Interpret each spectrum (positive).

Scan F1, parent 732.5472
big peaks (> 50 %) | 117.0910 [C6H13O2+]
mid-size peaks (10–50 %) | 115.0753 [C6H11O2+] / 175.1328 [C9H19O3+] / 233.1746 [C12H25O4+]
small peaks (≤ 10 %) | 87.0440 / 97.0649 / 99.0804 [C6H11O+] / 101.0961 [C6H13O+] / 118.0942 / 157.1223 / 159.1377 / 173.1175 / 176.1363 / 184.0728 / 234.1783 / 291.2159 / 349.2578 / 447.3466 / 448.3498
Call: [M+NH4]+ of C36H74O13; best candidate, uncertain: PPG (12), CC(O)COC(C)COC(C)COC(C)COC(C)COC(C)COC(C)COC(C)COC(C)COC(C)COC(C)COC(C)CO. Likely class: Organooxygen compounds. Observed at 4.9 min.
Ranked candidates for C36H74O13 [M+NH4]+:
- PPG (12), CC(O)COC(C)COC(C)COC(C)COC(C)COC(C)COC(C)COC(C)COC(C)COC(C)COC(C)COC(C)CO (68%)
- OCCCOCCCOCCCOCCCOCCCOCCCOCCCOCCCOCCCOCCCOCCCOCCCO (5%)
- other (27%)

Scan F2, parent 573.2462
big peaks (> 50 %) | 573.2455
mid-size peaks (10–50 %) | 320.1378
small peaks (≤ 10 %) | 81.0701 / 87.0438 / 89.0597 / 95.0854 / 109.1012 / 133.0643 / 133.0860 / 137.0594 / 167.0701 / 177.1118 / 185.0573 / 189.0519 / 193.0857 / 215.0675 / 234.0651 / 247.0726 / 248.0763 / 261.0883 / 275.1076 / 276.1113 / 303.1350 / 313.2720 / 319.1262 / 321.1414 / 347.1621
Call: Small ions: 133.0860 C6H13O3+, 89.0597 C4H9O2+. Observed at 5.0 min.

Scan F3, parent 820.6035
big peaks (> 50 %) | 89.0597 [C4H9O2+]
mid-size peaks (10–50 %) | 147.1015 [C7H15O3+] / 205.1438 [C10H21O4+]
small peaks (≤ 10 %) | 85.0653 / 87.0440 [C4H7O2+] / 90.0637 / 93.0705 / 95.0862 / 97.0653 / 99.0809 / 101.0603 / 102.0679 / 103.0399 / 107.0501 / 107.0718 / 107.0861 / 115.0761 / 117.0552 / 117.0851 / 117.0923 / 133.0867 / 137.0615 / 145.1030 / 148.1056 / 149.1331 / 177.1135 / 299.0534 / 447.3526
Call: Likely formula C40H82O15 ([M+NH4]+, ion C40H86NO15+). Observed at 4.9 min.
Ranked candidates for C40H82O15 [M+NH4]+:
- CC(CO)OCC(C)OCC(C)OCC(C)OCC(C)OCC(C)OCC(C)OCC(C)OCC(C)OCC(C)OCC(C)OCC(C)OCCOCCO (in silico) (9%)
- CC(O)COC(C)COC(C)COC(C)COC(C)COC(C)COC(C)COC(C)COC(C)COC(C)COC(C)COC(C)COCCOCCO (in silico) (3%)
- other (88%)

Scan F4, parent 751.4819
big peaks (> 50 %) | 751.4819 [precursor]
mid-size peaks (10–50 %) | 679.4601 [C33H68NaO12+] / 680.4627
small peaks (≤ 10 %) | 81.0704 / 83.0498 / 87.0445 / 93.0702 / 95.0862 / 107.0499 / 107.0863 / 119.0863 / 131.0500 / 137.0609 / 140.0694 / 147.0819 / 147.1180 / 155.0718 / 161.0617 / 163.0771 / 233.1923 / 249.0940 / 621.4240 / 679.3470 / 681.4659 / 735.3431 / 735.4742
Call: Likely formula C36H72O14 ([M+Na]+, ion C36H72NaO14+). Another ion of the same compound would help confirm this. Observed at 4.9 min.

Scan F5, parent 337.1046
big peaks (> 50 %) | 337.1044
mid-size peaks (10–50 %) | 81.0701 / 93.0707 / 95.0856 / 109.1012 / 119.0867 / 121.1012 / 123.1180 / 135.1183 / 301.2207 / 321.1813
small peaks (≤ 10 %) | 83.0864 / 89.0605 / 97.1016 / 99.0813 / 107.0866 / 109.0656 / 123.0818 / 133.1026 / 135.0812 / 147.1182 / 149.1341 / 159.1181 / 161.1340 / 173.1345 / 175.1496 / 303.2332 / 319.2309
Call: Likely formula C18H18O5 ([M+Na]+, ion C18H18NaO5+). Observed at 5.0 min.

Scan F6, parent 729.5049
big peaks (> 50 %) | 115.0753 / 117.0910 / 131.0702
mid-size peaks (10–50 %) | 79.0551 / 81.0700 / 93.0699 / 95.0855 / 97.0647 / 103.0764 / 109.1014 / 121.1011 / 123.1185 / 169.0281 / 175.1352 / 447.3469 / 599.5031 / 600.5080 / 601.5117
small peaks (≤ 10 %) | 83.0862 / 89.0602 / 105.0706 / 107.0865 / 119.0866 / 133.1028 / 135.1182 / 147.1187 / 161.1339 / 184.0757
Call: Small ions: 131.0702 C6H11O3+, 121.1011 C9H13+, 117.0910 C6H13O2+, 115.0753 C6H11O2+, 109.1014 C8H13+, 97.0647 C6H9O+, 95.0855 C7H11+, 93.0699 C7H9+, 81.0700 C6H9+. Observed at 5.0 min.

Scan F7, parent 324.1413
big peaks (> 50 %) | 123.1167 [C9H15+] / 155.0314 [C5H8NaO4+] / 277.1404
mid-size peaks (10–50 %) | 81.0700 [C6H9+] / 83.0864 [C6H11+] / 93.0707 [C7H9+] / 95.0500 [C6H7O+] / 95.0855 [C7H11+] / 107.0500 [C7H7O+] / 107.0866 / 109.0659 / 109.1012 [C8H13+] / 115.0400 [C6H6NNa+•] / 119.0868 / 121.1010 [C9H13+] / 123.0820 / 133.1026 / 135.1183 / 147.1186 / 149.1343 / 229.0863 [C14H13O3+] / 278.1483 / 324.1406 [precursor]
small peaks (≤ 10 %) | 97.1022 [C7H13+] / 105.0706 [C8H9+] / 145.1027 / 173.1340 / 307.1739
Call: Likely formula C14H23NO6 ([M+Na]+, ion C14H23NNaO6+). Observed at 4.9 min.

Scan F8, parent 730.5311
big peaks (> 50 %) | 115.0753 [C6H11O2+] / 117.0910 [C6H13O2+]
mid-size peaks (10–50 %) | 97.0648 [C6H9O+] / 175.1328 [C9H19O3+] / 233.1746 [C12H25O4+] / 447.3469
small peaks (≤ 10 %) | 81.0700 [C6H9+] / 83.0862 / 87.0442 [C4H7O2+] / 93.0707 / 95.0855 [C7H11+] / 99.0805 [C6H11O+] / 101.0962 [C6H13O+] / 107.0865 / 109.1023 / 116.0787 / 118.0944 / 121.1024 / 123.1181 / 131.0719 / 173.1195 / 176.1385 / 184.0732 / 291.2205 / 448.3502 / 600.5056 / 601.5104 / 730.5287 [precursor]
Call: Likely formula C36H72O13 ([M+NH4]+, ion C36H76NO13+). This scan alone may not settle the call. Observed at 5.0 min.

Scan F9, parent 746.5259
big peaks (> 50 %) | 131.0703 [C6H11O3+]
mid-size peaks (10–50 %) | 103.0753 [C5H11O2+] / 117.0910 [C6H13O2+]
small peaks (≤ 10 %) | 85.0649 / 115.0754 / 132.0736 / 175.1329 [C9H19O3+] / 189.1121 [C9H17O4+] / 233.1749 / 247.1536 / 447.3465 / 448.3486 / 575.5038
Call: Likely formula C36H72O14 ([M+NH4]+, ion C36H76NO14+). Observed at 4.9 min.
Ranked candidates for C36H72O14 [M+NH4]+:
- CC(O)COC(C)COC(C)COC(C)COC(C)COC(C)COC(C)COC(C)COC(C)COC(C)COC(C)COC(C)C(=O)O (in silico) (10%)
- CC(O)COC(C)COC(C)COC(C)COC(C)COC(C)COC(C)COC(C)COC(C)COC(C)COC(C)COCCC(=O)O (5%)
- other (85%)

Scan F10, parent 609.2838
big peaks (> 50 %) | 107.0491 [C7H7O+] / 573.2637 [C38H37O5+] / 574.2667
mid-size peaks (10–50 %) | 123.0438 [C7H7O2+] / 133.0648 [C9H9O+] / 145.0652 [C10H9O+] / 147.0803 [C10H11O+] / 149.0598 [C9H9O2+] / 187.1117 [C13H15O+] / 211.0759 [C14H11O2+] / 223.0753 [C15H11O2+] / 235.0751 [C16H11O2+] / 237.0914 [C16H13O2+] / 249.0914 [C17H13O2+] / 251.1063 [C17H15O2+] / 279.1373 [C19H19O2+] / 293.1176 [C19H17O3+] / 295.1322 [C19H19O3+] / 409.1801 [C28H25O3+] / 410.1855 / 477.2054 [C32H29O4+] / 478.2098 / 489.2055 [C33H29O4+] / 515.2211 [C35H31O4+] / 516.2255 / 555.2535 [C38H35O4+] / 591.2736 [C38H39O6+] / 592.2733
Call: Tentative composition C38H41O7+. This scan alone may not settle the call. Observed at 4.9 min.

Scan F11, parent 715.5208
big peaks (> 50 %) | 117.0910 [C6H13O2+]
mid-size peaks (10–50 %) | 81.0700 [C6H9+] / 95.0855 [C7H11+] / 115.0754 [C6H11O2+] / 175.1329 [C9H19O3+] / 447.3469 / 575.5034 / 576.5068
small peaks (≤ 10 %) | 79.0544 / 83.0856 [C6H11+] / 85.1013 / 87.0442 / 93.0700 / 97.0647 / 97.1011 / 99.0804 [C6H11O+] / 101.0961 [C6H13O+] / 107.0853 / 109.1012 [C8H13+] / 118.0942 / 121.1011 / 123.1167 / 135.1166 / 176.1364 / 233.1745 [C12H25O4+] / 263.2353 / 306.2791 / 448.3502
Call: [M+H]+ of C36H74O13; best candidate, uncertain: PPG (12), CC(O)COC(C)COC(C)COC(C)COC(C)COC(C)COC(C)COC(C)COC(C)COC(C)COC(C)COC(C)CO. Likely class: Organooxygen compounds. Observed at 4.9 min.
Ranked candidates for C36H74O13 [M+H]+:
- PPG (12), CC(O)COC(C)COC(C)COC(C)COC(C)COC(C)COC(C)COC(C)COC(C)COC(C)COC(C)COC(C)CO (65%)
- other (35%)

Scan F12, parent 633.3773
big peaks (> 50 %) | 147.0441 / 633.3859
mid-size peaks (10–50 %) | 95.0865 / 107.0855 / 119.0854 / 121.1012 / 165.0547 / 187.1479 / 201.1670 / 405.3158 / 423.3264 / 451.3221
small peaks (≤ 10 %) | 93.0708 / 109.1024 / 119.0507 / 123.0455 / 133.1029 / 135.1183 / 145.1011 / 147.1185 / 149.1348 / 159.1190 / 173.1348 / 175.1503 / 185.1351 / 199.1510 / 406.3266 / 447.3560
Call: Small ions: 145.1011 C11H13+, 121.1012 C9H13+, 119.0854 C9H11+, 107.0855 C8H11+. Observed at 4.9 min.

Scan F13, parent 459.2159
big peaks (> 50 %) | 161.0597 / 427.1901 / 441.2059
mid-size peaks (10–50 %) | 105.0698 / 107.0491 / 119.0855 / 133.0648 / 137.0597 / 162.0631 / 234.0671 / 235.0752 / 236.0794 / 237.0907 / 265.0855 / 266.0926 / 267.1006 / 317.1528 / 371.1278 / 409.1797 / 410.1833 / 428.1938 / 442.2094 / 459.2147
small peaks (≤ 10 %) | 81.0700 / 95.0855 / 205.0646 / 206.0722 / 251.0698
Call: Losses from the precursor: H2O to 441.2059, CH4O to 427.1901. Small ions: 137.0597 C8H9O2+, 119.0855 C9H11+, 107.0491 C7H7O+, 105.0698 C8H9+, 95.0855 C7H11+, 81.0700 C6H9+. Ranked ion formulas (unconfirmed): C21H35N2O7S+ 0.43. Observed at 5.0 min.

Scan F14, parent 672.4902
big peaks (> 50 %) | 115.0754 [C6H11O2+] / 117.0910 [C6H13O2+]
mid-size peaks (10–50 %) | 97.0648 [C6H9O+] / 175.1329 [C9H19O3+] / 233.1747 [C12H25O4+] / 447.3472
small peaks (≤ 10 %) | 80.0551 / 81.0707 / 87.0448 / 87.0810 / 89.0606 / 93.0709 / 95.0864 / 99.0806 [C6H11O+] / 101.0960 [C6H13O+] / 102.0681 / 116.0787 / 118.0943 / 131.0714 / 133.0874 / 140.0683 / 157.1244 / 173.1176 / 176.1384 / 231.1619 / 291.2200 / 448.3505 / 575.5027
Call: Likely formula C33H66O12 ([M+NH4]+, ion C33H70NO12+). Observed at 4.9 min.
Ranked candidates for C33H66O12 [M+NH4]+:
- CC(O)COC(C)COC(C)COC(C)COC(C)COC(C)COC(C)COC(C)COC(C)COC(C)COCC1CO1 (in silico) (13%)
- other (87%)

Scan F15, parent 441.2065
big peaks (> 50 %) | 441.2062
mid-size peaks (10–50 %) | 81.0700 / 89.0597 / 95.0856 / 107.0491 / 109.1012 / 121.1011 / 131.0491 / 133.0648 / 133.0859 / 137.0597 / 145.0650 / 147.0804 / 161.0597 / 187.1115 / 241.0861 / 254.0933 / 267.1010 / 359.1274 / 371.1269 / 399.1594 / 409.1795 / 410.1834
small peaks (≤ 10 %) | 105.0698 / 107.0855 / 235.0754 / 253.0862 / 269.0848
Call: Reads as calcium adduct ion (CaC17H39NO7S+). Observed at 5.0 min.

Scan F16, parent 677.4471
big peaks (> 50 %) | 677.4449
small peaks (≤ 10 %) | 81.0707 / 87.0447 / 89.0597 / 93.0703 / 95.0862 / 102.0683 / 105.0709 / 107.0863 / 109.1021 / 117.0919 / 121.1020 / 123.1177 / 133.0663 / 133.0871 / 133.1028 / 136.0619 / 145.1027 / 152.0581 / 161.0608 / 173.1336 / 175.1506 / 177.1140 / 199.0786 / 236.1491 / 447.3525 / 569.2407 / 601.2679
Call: Tentative composition C33H66NaO12+. Another ion of the same compound would help confirm this. Observed at 4.9 min.

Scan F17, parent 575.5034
big peaks (> 50 %) | 81.0700 [C6H9+] / 95.0855 [C7H11+] / 575.5018 [precursor]
mid-size peaks (10–50 %) | 79.0551 [C6H7+] / 83.0857 [C6H11+] / 85.1013 [C6H13+] / 89.0597 / 91.0543 [C7H7+] / 93.0698 [C7H9+] / 97.1011 [C7H13+] / 107.0502 / 107.0854 [C8H11+] / 109.1011 [C8H13+] / 119.0867 / 121.1012 [C9H13+] / 123.1167 [C9H15+] / 133.0857 / 133.1030 / 135.1184 / 147.1188 / 149.1344 / 233.1941 / 239.2368 [C16H31O+] / 320.1382 / 321.1418 / 322.1435 / 447.3480 [C28H47O4+]
small peaks (≤ 10 %) | 137.1341
Call: Likely formula C37H68O5 ([M+H-H2O]+, ion C37H67O4+). Likely class: Glycerolipids. Observed at 5.0 min.

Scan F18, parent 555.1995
big peaks (> 50 %) | 555.1988 [precursor]
mid-size peaks (10–50 %) | 333.1092 [C19H18NaO4+]
small peaks (≤ 10 %) | 80.0551 / 81.0708 [C6H9+] / 87.0450 [C4H7O2+] / 89.0597 / 95.0864 [C7H11+] / 102.0680 / 103.0389 [C4H7O3+] / 107.0866 / 109.1022 / 115.0764 / 117.0922 / 121.1027 / 123.1180 / 133.0861 / 155.0125 / 159.1179 / 177.1142 / 318.1282 / 333.0724 [C18H14NaO5+] / 334.1125 / 447.3568
Call: Tentative composition C31H32NaO8+. Observed at 5.0 min.

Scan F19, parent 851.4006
big peaks (> 50 %) | 437.1933 [C24H30NaO6+]
mid-size peaks (10–50 %) | 438.1965 / 575.5029
small peaks (≤ 10 %) | 81.0699 [C6H9+] / 85.1017 / 89.0603 / 93.0699 / 95.0864 [C7H11+] / 97.1017 / 107.0501 / 107.0865 / 109.1024 / 119.0862 / 121.0653 / 123.1175 / 163.0011 / 175.1654 / 187.1125 / 439.2050 / 576.5197
Call: Tentative composition C48H60NaO12+. Observed at 4.9 min.

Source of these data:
Organism or sample type: Zea mays with Bacillus subtilis
MS platform: Q-Exactive
Preparation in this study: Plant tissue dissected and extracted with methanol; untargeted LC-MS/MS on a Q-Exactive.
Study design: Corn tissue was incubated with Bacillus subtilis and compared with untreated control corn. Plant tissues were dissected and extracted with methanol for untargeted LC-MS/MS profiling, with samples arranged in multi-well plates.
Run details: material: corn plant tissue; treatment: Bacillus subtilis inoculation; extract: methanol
Study: Corn-Bacillus Interaction V
